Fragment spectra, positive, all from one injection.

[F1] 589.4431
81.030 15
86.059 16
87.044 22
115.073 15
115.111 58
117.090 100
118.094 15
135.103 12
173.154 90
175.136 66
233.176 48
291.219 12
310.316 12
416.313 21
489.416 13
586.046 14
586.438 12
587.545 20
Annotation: Low-mass fragments fit 173.154 C10H21O2+, 87.044 C4H7O2+. Elutes at 517 s.

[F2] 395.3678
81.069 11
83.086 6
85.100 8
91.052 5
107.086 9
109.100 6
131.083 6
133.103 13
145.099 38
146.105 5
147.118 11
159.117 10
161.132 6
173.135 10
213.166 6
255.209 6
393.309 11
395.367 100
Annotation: Composition C29H47+; not identified further. A better scan would help confirm this. Elutes at 504 s.

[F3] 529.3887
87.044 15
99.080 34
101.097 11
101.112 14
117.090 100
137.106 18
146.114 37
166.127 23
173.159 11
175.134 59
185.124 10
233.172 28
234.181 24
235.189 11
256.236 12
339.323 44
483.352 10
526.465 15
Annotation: Best ion formula, uncertain: C33H53O5+. Elutes at 521 s.

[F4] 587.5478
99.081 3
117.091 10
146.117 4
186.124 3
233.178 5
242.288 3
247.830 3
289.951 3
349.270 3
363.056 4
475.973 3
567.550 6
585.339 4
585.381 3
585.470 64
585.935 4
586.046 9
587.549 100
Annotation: Best ion formula, uncertain: C36H72N2NaO2+. This ion alone may not settle the call. Elutes at 543 s.

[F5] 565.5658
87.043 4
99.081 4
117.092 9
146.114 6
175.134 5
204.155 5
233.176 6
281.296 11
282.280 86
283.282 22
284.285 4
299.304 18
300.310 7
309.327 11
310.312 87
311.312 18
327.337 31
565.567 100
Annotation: [M+H]+ of C36H72N2O2; probably N-[2-(hexadecanoylamino)ethyl]octadecanamide, CCCCCCCCCCCCCCCCCC(=O)NCCNC(=O)CCCCCCCCCCCCCCC or a near isomer. Confidence 0.71. Elutes at 538 s.
Peak assignments: 99.081 = C6H11O+; 117.092 = C6H13O2+; 281.296 = C18H37N2+; 282.280 = C18H36NO+; 309.327 = C20H41N2+; 310.312 = C20H40NO+; 327.337 = C20H43N2O+; 565.567 = precursor
Candidates for C36H72N2O2 [M+H]+, with the chance of each: N-[2-(hexadecanoylamino)ethyl]octadecanamide, CCCCCCCCCCCCCCCCCC(=O)NCCNC(=O)CCCCCCCCCCCCCCC: 0.71; something else: 0.29

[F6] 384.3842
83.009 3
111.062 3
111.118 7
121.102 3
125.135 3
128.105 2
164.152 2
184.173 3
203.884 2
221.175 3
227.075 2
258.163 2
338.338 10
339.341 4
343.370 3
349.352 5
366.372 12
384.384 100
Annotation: Composition C24H50NO2+; not identified further. Elutes at 538 s.

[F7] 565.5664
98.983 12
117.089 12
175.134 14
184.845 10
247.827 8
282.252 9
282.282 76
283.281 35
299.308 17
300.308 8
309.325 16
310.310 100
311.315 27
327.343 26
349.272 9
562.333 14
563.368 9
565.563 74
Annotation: No confident match or formula. Elutes at 536 s.

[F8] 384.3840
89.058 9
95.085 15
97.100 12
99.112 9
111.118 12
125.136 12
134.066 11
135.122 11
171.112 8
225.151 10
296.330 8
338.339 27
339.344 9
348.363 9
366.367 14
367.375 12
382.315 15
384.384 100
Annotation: Best ion formula, uncertain: C24H50NO2+. Elutes at 537 s.

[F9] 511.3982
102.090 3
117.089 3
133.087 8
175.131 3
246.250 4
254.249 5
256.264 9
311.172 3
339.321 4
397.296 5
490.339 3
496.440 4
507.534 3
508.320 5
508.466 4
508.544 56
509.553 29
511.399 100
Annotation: Best ion formula, uncertain: C28H56NaO6+. A better scan would help confirm this. Elutes at 522 s.

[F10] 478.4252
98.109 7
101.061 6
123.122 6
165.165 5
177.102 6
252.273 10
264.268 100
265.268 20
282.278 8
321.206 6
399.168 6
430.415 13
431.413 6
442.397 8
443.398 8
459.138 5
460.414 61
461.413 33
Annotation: A weak lead: Cer 30:3;O2, C30H55NO3, [M+H]+. Elutes at 505 s.

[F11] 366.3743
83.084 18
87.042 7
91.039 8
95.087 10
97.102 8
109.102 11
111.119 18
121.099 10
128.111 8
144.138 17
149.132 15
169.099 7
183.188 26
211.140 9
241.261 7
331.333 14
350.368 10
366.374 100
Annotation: Composition C24H48NO+; not identified further. A better scan would help confirm this. Elutes at 535 s.

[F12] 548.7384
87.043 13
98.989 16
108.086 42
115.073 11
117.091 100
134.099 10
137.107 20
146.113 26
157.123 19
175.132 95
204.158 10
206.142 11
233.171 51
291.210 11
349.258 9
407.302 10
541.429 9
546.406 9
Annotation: Low-mass fragments fit 157.123 C9H17O2+, 117.091 C6H13O2+. Elutes at 530 s.

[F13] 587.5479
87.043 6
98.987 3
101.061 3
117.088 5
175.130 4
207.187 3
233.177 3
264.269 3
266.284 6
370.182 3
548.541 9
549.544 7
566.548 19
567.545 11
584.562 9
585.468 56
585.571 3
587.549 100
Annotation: Best ion formula, uncertain: C36H72N2NaO2+. This ion alone may not settle the call. Elutes at 542 s.

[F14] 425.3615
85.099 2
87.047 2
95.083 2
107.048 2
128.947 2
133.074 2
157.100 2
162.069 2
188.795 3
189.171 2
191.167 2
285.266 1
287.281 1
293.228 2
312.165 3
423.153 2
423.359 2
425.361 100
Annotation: Best ion formula, uncertain: C26H49O4+. A better scan would help confirm this. Elutes at 513 s.

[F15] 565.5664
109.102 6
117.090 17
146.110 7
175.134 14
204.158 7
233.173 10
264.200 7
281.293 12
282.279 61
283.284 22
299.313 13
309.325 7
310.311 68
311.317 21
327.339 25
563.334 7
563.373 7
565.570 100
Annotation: Best ion formula, uncertain: C36H73N2O2+. Elutes at 537 s.

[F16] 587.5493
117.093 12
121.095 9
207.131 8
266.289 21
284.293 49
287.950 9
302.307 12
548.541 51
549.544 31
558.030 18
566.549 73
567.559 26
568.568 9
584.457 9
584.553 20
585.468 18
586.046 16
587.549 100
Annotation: Best ion formula, uncertain: C36H72N2NaO2+. This ion alone may not settle the call. Elutes at 539 s.

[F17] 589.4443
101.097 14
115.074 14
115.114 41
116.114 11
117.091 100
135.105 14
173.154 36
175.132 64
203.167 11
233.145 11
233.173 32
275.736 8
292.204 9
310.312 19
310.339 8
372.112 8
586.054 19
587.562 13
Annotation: Best ion formula, uncertain: C36H61O6+. A better scan would help confirm this. Elutes at 519 s.

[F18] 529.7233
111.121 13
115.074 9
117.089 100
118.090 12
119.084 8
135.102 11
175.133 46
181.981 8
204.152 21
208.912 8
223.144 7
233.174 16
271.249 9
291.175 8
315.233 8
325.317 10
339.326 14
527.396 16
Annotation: Low-mass fragments fit 135.102 C6H15O3+. Elutes at 518 s.

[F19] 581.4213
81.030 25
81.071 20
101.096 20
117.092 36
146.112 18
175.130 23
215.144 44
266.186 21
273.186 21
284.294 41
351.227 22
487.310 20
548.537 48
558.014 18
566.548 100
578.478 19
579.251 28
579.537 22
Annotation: Low-mass fragments fit 117.092 C6H13O2+, 101.096 C6H13O+. Elutes at 541 s.

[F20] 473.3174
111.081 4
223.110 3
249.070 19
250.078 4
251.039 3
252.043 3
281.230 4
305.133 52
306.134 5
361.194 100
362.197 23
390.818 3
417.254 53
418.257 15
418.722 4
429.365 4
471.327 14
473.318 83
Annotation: Composition C29H46O3P+; not identified further. A better scan would help confirm this. Elutes at 503 s.

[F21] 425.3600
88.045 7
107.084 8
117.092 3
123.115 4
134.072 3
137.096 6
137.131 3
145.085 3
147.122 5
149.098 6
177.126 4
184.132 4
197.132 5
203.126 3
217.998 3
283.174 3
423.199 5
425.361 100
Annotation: Composition C24H50NaO4+; not identified further. This ion alone may not settle the call. Elutes at 515 s.

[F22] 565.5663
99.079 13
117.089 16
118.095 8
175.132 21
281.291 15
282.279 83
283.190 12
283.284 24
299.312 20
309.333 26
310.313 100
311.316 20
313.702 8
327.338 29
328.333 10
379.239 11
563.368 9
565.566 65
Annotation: Best ion formula, uncertain: C36H73N2O2+. A better scan would help confirm this. Elutes at 535 s.

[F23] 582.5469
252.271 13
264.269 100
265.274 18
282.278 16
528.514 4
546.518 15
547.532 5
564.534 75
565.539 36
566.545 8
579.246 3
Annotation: A weak lead: Cer 36:1;O3, C36H71NO4, [M+H]+. A better scan would help confirm this. Confidence 0.69. Elutes at 530 s.
Peak assignments: 264.269 = C18H34N+; 528.514 = C36H66NO+ (3 H2O lost); 564.534 = C36H70NO3+ (H2O lost)

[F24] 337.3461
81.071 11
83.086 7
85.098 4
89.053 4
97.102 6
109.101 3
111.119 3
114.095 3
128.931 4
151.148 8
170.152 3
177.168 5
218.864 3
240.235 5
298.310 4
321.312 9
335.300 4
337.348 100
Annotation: Best ion formula, uncertain: C23H45O+. Elutes at 519 s.

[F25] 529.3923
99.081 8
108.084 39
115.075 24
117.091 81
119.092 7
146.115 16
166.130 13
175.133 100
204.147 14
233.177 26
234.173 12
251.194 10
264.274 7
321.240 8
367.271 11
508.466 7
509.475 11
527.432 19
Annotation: Low-mass fragments fit 99.081 C6H11O+. Elutes at 523 s.

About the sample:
Source: Homo sapiens
Acquired on: maXis impact HD
Study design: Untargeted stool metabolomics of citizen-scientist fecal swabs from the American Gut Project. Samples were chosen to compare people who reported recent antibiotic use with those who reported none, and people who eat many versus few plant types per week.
Extract: 90% ethanol-water
Method: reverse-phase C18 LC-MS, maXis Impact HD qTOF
Material: stool (fecal swab)
Study: American Gut Phase 1 - Metabolomics
